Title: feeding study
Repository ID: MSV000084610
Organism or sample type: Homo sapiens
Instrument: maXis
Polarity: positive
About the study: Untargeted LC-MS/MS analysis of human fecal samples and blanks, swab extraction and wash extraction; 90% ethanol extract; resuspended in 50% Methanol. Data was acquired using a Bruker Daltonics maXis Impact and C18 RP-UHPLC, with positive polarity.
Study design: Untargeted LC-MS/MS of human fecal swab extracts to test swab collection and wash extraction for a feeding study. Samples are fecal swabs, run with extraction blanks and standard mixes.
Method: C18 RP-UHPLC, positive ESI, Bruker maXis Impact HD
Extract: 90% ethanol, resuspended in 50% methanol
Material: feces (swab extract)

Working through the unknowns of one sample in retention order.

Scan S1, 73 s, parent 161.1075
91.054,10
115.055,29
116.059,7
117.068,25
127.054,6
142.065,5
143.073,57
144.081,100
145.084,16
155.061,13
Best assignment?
Likely Tryptamine, NCCc1c[nH]c2ccccc12 (C10H12N2, [M+H]+). Class: Indoles and derivatives. Confidence 0.83.
Possible structures for C10H12N2 [M+H]+ (probability): Tryptamine, NCCc1c[nH]c2ccccc12 83%; something else 17%
Peak formulas, by exact mass: 91.054: C7H7+ (C3H6N2 lost); 115.055: C9H7+ (CH6N2 lost); 144.081: C10H10N+ (NH3 lost)

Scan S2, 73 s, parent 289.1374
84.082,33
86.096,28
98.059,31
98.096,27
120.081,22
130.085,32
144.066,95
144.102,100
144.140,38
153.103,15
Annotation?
Small ions: 153.103 C8H13N2O+, 144.102 C7H14NO2+, 120.081 C8H10N+, 98.096 C6H12N+, 86.096 C5H12N+, 84.082 C5H10N+. Often a marker: 120.081 (phenylalanine immonium), 86.096 (leucine or isoleucine immonium), 84.082 (lysine or pipecolate immonium); isomers are possible.

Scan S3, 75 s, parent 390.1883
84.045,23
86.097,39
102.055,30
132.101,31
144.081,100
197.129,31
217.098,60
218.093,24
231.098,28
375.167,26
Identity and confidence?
Small ions: 144.081 C10H10N+, 102.055 C4H8NO2+, 86.097 C5H12N+, 84.045 C4H6NO+. Often a marker: 86.097 (leucine or isoleucine immonium), 84.045 (glutamate or glutamine fragment); isomers are possible.

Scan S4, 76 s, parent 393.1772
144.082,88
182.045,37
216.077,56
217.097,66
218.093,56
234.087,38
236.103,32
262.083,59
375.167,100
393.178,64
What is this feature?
Tentative formulas, best first: C18H25N4O6+, score 0.56. If right, neutral C18H24N4O6, [M+H]+. If C18H25N4O6+: main product ions: 375.167 C18H23N4O5+, 262.083 C12H12N3O4+, 236.103 C11H14N3O3+, 234.087 C11H12N3O3+, 217.097 C12H13N2O2+, 216.077 C11H10N3O2+, 182.045 C8H8NO4+, 144.082 C10H10N+. Mass differences fit H2O to 375.167.

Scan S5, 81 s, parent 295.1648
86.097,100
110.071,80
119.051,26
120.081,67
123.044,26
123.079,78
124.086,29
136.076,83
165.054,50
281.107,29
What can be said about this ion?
Likely formula C15H22N2O4 ([M+H]+, ion C15H23N2O4+). Class: Carboxylic acids and derivatives. Confidence 0.79.
Possible structures for C15H22N2O4 [M+H]+ (probability): H-Leu-Tyr-OH, CC(C)CC(N)C(=O)NC(Cc1ccc(O)cc1)C(=O)O 37%; Ile-Tyr, CCC(C)C(N)C(=O)NC(Cc1ccc(O)cc1)C(=O)O 3%; something else 60%
Peak formulas, by exact mass: 86.097: C5H12N+; 120.081: C8H10N+; 123.044: C7H7O2+; 123.079: C8H11O+; 136.076: C8H10NO+; 165.054: C9H9O3+

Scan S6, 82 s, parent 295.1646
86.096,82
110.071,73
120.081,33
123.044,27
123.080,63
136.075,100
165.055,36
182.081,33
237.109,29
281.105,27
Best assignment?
Likely formula C15H22N2O4 ([M+H]+, ion C15H23N2O4+). Confidence 0.80.
Possible structures for C15H22N2O4 [M+H]+ (probability): H-Leu-Tyr-OH, CC(C)CC(N)C(=O)NC(Cc1ccc(O)cc1)C(=O)O 21%; Ile-Tyr, CCC(C)C(N)C(=O)NC(Cc1ccc(O)cc1)C(=O)O 4%; 2-(5-aminohexanoylamino)-3-(4-hydroxyphenyl)propanoic acid, CC(N)CCCC(=O)NC(Cc1ccc(O)cc1)C(=O)O 4%; CC(C)C(CN)C(=O)NC(Cc1ccc(O)cc1)C(=O)O 3%; 2-(2-aminohexanoylamino)-3-(4-hydroxyphenyl)propanoic acid, CCCCC(N)C(=O)NC(Cc1ccc(O)cc1)C(=O)O (in silico) 3%; something else 65%
Peak formulas, by exact mass: 86.096: C5H12N+; 120.081: C8H10N+; 123.044: C7H7O2+; 123.080: C8H11O+; 136.075: C8H10NO+; 165.055: C9H9O3+; 182.081: C9H12NO3+

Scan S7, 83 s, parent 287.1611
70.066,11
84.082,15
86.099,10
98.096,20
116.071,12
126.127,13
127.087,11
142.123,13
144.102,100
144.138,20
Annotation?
Likely formula C13H22N2O5 ([M+H]+, ion C13H23N2O5+). A better scan would help confirm this. Confidence 0.70.
Peak formulas, by exact mass: 70.066: C4H8N+; 98.096: C6H12N+; 116.071: C5H10NO2+; 126.127: C8H16N+; 127.087: C6H11N2O+; 142.123: C8H16NO+; 144.102: C7H14NO2+; 144.138: C8H18NO+

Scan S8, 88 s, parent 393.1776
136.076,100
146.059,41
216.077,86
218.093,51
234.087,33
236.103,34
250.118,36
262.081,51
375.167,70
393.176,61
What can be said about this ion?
Tentative composition C18H25N4O6+. Confidence 0.54.
Possible structures for C18H24N4O6 [M+H]+ (probability): Asn-Tyr-Pro, NC(=O)CC(N)C(=O)NC(Cc1ccc(O)cc1)C(=O)N1CCCC1C(=O)O 23%; Tyr-Asn-Pro, NC(=O)CC(NC(=O)C(N)Cc1ccc(O)cc1)C(=O)N1CCCC1C(=O)O 7%; something else 70%
Peak formulas, by exact mass: 136.076: C8H10NO+; 146.059: C9H8NO+; 216.077: C11H10N3O2+; 218.093: C11H12N3O2+; 234.087: C11H12N3O3+; 236.103: C11H14N3O3+; 250.118: C12H16N3O3+; 262.081: C12H12N3O4+; 375.167: C18H23N4O5+ (H2O lost); 393.176: C18H25N4O6+ precursor

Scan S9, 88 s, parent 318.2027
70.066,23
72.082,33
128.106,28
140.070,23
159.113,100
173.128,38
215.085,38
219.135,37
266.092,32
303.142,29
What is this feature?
Likely formula C14H27N3O5 ([M+H]+, ion C14H28N3O5+). A better scan would help confirm this. Confidence 0.71.
Possible structures for C14H27N3O5 [M+H]+ (probability): Ser-Ile-Val, CCC(C)C(NC(=O)C(N)CO)C(=O)NC(C(=O)O)C(C)C 16%; Ser-Val-Ile, CCC(C)C(NC(=O)C(NC(=O)C(N)CO)C(C)C)C(=O)O 8%; Leu-Ser-Val, CC(C)CC(N)C(=O)NC(CO)C(=O)NC(C(=O)O)C(C)C 4%; Ser-Leu-Val, CC(C)CC(NC(=O)C(N)CO)C(=O)NC(C(=O)O)C(C)C 3%; Ser-Val-Leu, CC(C)CC(NC(=O)C(NC(=O)C(N)CO)C(C)C)C(=O)O 3%; something else 66%
Peak formulas, by exact mass: 70.066: C4H8N+; 72.082: C4H10N+; 128.106: C7H14NO+; 140.070: C7H10NO2+; 159.113: C7H15N2O2+; 173.128: C8H17N2O2+; 219.135: C9H19N2O4+ (C5H9NO lost)

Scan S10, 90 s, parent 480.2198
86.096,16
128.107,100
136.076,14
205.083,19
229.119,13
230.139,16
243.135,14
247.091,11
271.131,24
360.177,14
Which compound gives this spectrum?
Likely formula C19H33N3O11 ([M+H]+, ion C19H34N3O11+). Confidence 0.74.
Peak formulas, by exact mass: 86.096: C5H12N+; 128.107: C7H14NO+; 136.076: C8H10NO+; 205.083: C7H13N2O5+; 229.119: C10H17N2O4+; 230.139: C11H20NO4+; 243.135: C11H19N2O4+; 247.091: C9H15N2O6+; 360.177: C15H26N3O7+

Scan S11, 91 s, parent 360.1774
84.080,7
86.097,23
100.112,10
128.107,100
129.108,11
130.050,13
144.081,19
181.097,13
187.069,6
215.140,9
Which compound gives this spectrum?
Small ions: 144.081 C10H10N+, 130.050 C5H8NO3+, 100.112 C6H14N+, 86.097 C5H12N+, 84.080 C5H10N+.

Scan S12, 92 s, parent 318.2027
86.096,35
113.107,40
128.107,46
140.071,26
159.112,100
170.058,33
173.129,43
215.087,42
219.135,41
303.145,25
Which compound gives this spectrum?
Likely formula C14H27N3O5 ([M+H]+, ion C14H28N3O5+). Confidence 0.77.
Possible structures for C14H27N3O5 [M+H]+ (probability): Ser-Ile-Val, CCC(C)C(NC(=O)C(N)CO)C(=O)NC(C(=O)O)C(C)C 22%; Ser-Val-Ile, CCC(C)C(NC(=O)C(NC(=O)C(N)CO)C(C)C)C(=O)O 12%; Leu-Ser-Val, CC(C)CC(N)C(=O)NC(CO)C(=O)NC(C(=O)O)C(C)C 6%; Ser-Leu-Val, CC(C)CC(NC(=O)C(N)CO)C(=O)NC(C(=O)O)C(C)C 4%; Ser-Val-Leu, CC(C)CC(NC(=O)C(NC(=O)C(N)CO)C(C)C)C(=O)O 4%; something else 52%
Peak formulas, by exact mass: 86.096: C5H12N+; 113.107: C6H13N2+; 128.107: C7H14NO+; 140.071: C7H10NO2+; 159.112: C7H15N2O2+; 173.129: C8H17N2O2+; 219.135: C9H19N2O4+ (C5H9NO lost)

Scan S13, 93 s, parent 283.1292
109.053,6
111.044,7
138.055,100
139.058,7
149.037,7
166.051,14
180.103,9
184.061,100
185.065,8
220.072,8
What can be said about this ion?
Tentative formulas, best first: C13H19N2O5+, score 0.89. If right, neutral C13H18N2O5, [M+H]+. If C13H19N2O5+: fragments: 184.061 C8H10NO4+, 180.103 C10H14NO2+, 166.051 C8H8NO3+, 138.055 C7H8NO2+, 111.044 C6H7O2+.

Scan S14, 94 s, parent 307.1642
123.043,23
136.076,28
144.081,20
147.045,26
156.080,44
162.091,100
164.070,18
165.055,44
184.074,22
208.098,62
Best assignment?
Tentative formulas, best first: C16H23N2O4+, score 0.33. Small ions: 156.080 C11H10N+, 144.081 C10H10N+.

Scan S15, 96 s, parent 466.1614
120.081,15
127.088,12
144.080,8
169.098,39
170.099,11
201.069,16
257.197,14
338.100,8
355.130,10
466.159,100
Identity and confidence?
Tentative formulas, best first: C19H29N3NaO7S+, score 0.24. Small ions: 127.088 C6H11N2O+, 120.081 C8H10N+. Often a marker: 120.081 (phenylalanine immonium); isomers are possible.

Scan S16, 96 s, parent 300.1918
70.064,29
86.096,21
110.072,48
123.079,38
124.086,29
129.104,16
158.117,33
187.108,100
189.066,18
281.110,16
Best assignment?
Tentative composition C14H26N3O4+. Confidence 0.66.
Possible structures for C14H25N3O4 [M+H]+ (probability): Ile-Pro-Ala, CCC(C)C(N)C(=O)N1CCCC1C(=O)NC(C)C(=O)O 15%; Leu-Ala-Pro, CC(C)CC(N)C(=O)NC(C)C(=O)N1CCCC1C(=O)O 12%; Ile-Ala-Pro, CCC(C)C(N)C(=O)NC(C)C(=O)N1CCCC1C(=O)O 8%; Leu-Pro-Ala, CC(C)CC(N)C(=O)N1CCCC1C(=O)NC(C)C(=O)O 5%; something else 60%
Peak formulas, by exact mass: 70.064: C4H8N+; 86.096: C5H12N+; 110.072: C5H8N3+; 124.086: C6H10N3+; 158.117: C8H16NO2+; 187.108: C8H15N2O3+

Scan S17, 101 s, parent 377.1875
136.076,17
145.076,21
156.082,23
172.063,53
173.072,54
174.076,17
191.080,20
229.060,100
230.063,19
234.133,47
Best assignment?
Small ions: 136.076 C8H10NO+. Often a marker: 136.076 (tyrosine immonium); isomers are possible.

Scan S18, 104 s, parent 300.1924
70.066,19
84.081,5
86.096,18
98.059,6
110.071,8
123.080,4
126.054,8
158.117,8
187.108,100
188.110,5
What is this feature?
Likely formula C14H25N3O4 ([M+H]+, ion C14H26N3O4+). Confidence 0.93.
Possible structures for C14H25N3O4 [M+H]+ (probability): Ile-Pro-Ala, CCC(C)C(N)C(=O)N1CCCC1C(=O)NC(C)C(=O)O 16%; Leu-Pro-Ala, CC(C)CC(N)C(=O)N1CCCC1C(=O)NC(C)C(=O)O 11%; something else 73%
Peak formulas, by exact mass: 70.066: C4H8N+; 84.081: C5H10N+; 86.096: C5H12N+; 98.059: C5H8NO+; 110.071: C5H8N3+; 123.080: C8H11O+; 126.054: C6H8NO2+; 158.117: C8H16NO2+; 187.108: C8H15N2O3+

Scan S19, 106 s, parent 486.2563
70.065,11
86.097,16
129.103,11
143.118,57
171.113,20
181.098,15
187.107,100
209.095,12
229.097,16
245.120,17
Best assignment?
Small ions: 143.118 C7H15N2O+, 129.103 C6H13N2O+, 86.097 C5H12N+, 70.065 C4H8N+. Often a marker: 86.097 (leucine or isoleucine immonium); isomers are possible.

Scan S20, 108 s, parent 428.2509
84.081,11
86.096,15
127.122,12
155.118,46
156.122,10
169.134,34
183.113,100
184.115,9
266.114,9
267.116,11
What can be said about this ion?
Likely formula C19H33N5O6 ([M+H]+, ion C19H34N5O6+). Class: Carboxylic acids and derivatives. Confidence 0.86.
Peak formulas, by exact mass: 84.081: C5H10N+; 86.096: C5H12N+; 127.122: C7H15N2+; 155.118: C8H15N2O+; 169.134: C9H17N2O+; 183.113: C9H15N2O2+; 266.114: C12H16N3O4+

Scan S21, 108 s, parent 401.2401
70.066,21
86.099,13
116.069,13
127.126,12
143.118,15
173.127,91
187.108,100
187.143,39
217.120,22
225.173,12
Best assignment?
Likely formula C18H32N4O6 ([M+H]+, ion C18H33N4O6+). A better scan would help confirm this. Confidence 0.71.
Peak formulas, by exact mass: 70.066: C4H8N+; 143.118: C7H15N2O+; 173.127: C8H17N2O2+; 187.108: C8H15N2O3+; 187.143: C9H19N2O2+

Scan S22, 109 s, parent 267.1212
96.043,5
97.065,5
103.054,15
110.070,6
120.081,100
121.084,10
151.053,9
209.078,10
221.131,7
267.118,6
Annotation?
Small ions: 120.081 C8H10N+, 103.054 C8H7+. Often a marker: 120.081 (phenylalanine immonium); isomers are possible.

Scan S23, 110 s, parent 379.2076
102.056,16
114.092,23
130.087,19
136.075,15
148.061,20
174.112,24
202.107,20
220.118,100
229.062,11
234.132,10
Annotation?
Small ions: 130.087 C6H12NO2+, 114.092 C6H12NO+, 102.056 C4H8NO2+.

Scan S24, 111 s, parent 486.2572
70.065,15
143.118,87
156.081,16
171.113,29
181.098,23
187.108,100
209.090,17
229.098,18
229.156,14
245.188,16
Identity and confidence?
Small ions: 156.081 C11H10N+, 70.065 C4H8N+.

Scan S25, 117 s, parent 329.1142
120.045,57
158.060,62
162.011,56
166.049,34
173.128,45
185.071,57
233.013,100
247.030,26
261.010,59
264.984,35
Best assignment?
Unassigned.

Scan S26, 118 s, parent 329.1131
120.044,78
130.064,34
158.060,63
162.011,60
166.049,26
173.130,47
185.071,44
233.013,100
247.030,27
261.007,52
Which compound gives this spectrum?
No annotation.

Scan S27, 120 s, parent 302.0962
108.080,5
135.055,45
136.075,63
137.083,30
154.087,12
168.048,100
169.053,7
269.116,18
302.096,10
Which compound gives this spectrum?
[M+H]+ of C15H15N3O2S; best candidate, uncertain: Cc1c[nH]c(CSc2nc3ccc(O)cc3[nH]2)c(C)c1=O. Confidence 0.56.
Possible structures for C15H15N3O2S [M+H]+ (probability): Cc1c[nH]c(CSc2nc3ccc(O)cc3[nH]2)c(C)c1=O 56%; COc1ccnc(CSc2nc3c(O)cccc3[nH]2)c1C (in silico) 4%; something else 40%
Peak formulas, by exact mass: 108.080: C7H10N+; 135.055: C7H7N2O+; 136.075: C8H10NO+; 154.087: C8H12NO2+; 168.048: C8H10NOS+; 302.096: C15H16N3O2S+ precursor

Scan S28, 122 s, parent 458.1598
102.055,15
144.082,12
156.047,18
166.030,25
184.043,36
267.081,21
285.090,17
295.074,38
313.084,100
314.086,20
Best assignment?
Tentative composition C19H28N3O8S+. Confidence 0.60.
Peak formulas, by exact mass: 102.055: C4H8NO2+; 156.047: C7H10NOS+; 184.043: C8H10NO2S+; 285.090: C12H17N2O4S+; 295.074: C13H15N2O4S+; 313.084: C13H17N2O5S+

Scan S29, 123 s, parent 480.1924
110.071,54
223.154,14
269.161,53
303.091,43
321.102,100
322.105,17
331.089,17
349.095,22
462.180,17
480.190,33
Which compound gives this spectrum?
Mass differences fit H2O to 462.180.

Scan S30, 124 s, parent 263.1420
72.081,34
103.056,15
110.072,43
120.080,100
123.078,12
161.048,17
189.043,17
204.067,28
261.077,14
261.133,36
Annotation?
Small ions: 72.081 C4H10N+.

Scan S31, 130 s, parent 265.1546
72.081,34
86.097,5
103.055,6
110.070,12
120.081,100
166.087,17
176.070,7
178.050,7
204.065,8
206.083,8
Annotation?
Likely formula C14H20N2O3 ([M+H]+, ion C14H21N2O3+). Confidence 0.94.
Possible structures for C14H20N2O3 [M+H]+ (probability): Valylphenylalanine, CC(C)C(N)C(=O)NC(Cc1ccccc1)C(=O)O 10%; something else 90%
Peak formulas, by exact mass: 72.081: C4H10N+; 86.097: C5H12N+; 103.055: C8H7+; 120.081: C8H10N+; 166.087: C9H12NO2+ (C5H9NO lost); 176.070: C10H10NO2+ (C4H11NO lost); 178.050: C9H8NO3+ (C5H13N lost)

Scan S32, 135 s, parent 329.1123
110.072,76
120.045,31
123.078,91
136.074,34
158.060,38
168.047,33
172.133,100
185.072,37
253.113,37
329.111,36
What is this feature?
Unassigned.

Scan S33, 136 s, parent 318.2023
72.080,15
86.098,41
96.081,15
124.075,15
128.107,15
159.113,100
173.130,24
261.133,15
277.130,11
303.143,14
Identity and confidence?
Tentative composition C14H28N3O5+. Confidence 0.52.
Possible structures for C14H27N3O5 [M+H]+ (probability): Ser-Val-Leu, CC(C)CC(NC(=O)C(NC(=O)C(N)CO)C(C)C)C(=O)O 16%; Ser-Val-Ile, CCC(C)C(NC(=O)C(NC(=O)C(N)CO)C(C)C)C(=O)O 10%; Leu-Ser-Val, CC(C)CC(N)C(=O)NC(CO)C(=O)NC(C(=O)O)C(C)C 5%; Ile-Ser-Val, CCC(C)C(N)C(=O)NC(CO)C(=O)NC(C(=O)O)C(C)C 4%; Ser-Ile-Val, CCC(C)C(NC(=O)C(N)CO)C(=O)NC(C(=O)O)C(C)C 3%; something else 62%
Peak formulas, by exact mass: 72.080: C4H10N+; 96.081: C6H10N+; 124.075: C7H10NO+; 128.107: C7H14NO+; 159.113: C7H15N2O2+

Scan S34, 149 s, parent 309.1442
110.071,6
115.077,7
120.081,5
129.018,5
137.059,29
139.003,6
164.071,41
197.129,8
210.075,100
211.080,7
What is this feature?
Likely formula C15H20N2O5 ([M+H]+, ion C15H21N2O5+). Confidence 0.81.
Peak formulas, by exact mass: 120.081: C8H10N+; 129.018: C5H5O4+; 137.059: C8H9O2+; 164.071: C9H10NO2+; 197.129: C10H17N2O2+; 210.075: C10H12NO4+ (C5H9NO lost)
